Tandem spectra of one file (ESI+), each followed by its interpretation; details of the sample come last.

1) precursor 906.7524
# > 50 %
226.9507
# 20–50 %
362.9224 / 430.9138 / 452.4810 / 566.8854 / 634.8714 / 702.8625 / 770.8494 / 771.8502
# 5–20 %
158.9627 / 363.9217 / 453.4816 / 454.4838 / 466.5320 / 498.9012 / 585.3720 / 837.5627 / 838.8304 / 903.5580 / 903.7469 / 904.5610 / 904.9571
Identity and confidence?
Main product ions: 466.5320 C32H68N+, 452.4810 C30H62NO+. Ion formula probably C58H100NO6+. Some main peaks are unassigned, so the spectrum may be mixed. RT 12.4 min.

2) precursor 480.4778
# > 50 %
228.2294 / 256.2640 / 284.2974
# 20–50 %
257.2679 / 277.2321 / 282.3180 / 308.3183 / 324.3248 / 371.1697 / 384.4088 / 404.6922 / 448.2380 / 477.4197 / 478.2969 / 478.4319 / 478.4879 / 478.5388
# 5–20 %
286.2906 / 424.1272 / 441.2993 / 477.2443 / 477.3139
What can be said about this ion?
Peaks explained: 324.3248 C21H42NO+, 284.2974 C18H38NO+, 256.2640 C16H34NO+, 228.2294 C14H30NO+. Tentatively the lipid Cer 31:0;O2 (C31H63NO3, [M+H-H2O]+). RT 12.1 min.

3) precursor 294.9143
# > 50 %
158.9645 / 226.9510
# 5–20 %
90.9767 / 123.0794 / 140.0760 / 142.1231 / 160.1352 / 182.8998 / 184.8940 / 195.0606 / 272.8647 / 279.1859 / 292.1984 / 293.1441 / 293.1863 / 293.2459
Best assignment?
Likely inorganic or metal-containing ion. RT 11.1 min.

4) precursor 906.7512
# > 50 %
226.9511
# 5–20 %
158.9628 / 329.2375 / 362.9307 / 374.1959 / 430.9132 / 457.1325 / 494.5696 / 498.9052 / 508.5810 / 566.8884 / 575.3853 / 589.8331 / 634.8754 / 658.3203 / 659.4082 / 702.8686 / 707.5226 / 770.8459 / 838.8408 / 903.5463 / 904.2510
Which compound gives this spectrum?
Ion formula probably C58H100NO6+. Some main peaks are unassigned, so the spectrum may be mixed. RT 11.3 min.

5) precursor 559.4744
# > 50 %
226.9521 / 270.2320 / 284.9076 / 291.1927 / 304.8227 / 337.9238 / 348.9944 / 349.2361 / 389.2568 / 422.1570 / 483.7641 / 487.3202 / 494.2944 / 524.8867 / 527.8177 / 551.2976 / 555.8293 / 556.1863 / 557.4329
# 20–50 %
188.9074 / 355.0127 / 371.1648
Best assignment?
Ion formula probably C34H64NaO4+. Another ion of the same compound would help confirm this. RT 11.6 min.

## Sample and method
Organism or sample type: Cyanobacteria
MS platform: maXis
Preparation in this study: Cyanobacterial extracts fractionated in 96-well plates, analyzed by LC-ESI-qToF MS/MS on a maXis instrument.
Method: LC-ESI-qToF MS/MS, maXis
Title: Cyanobacteria
MassIVE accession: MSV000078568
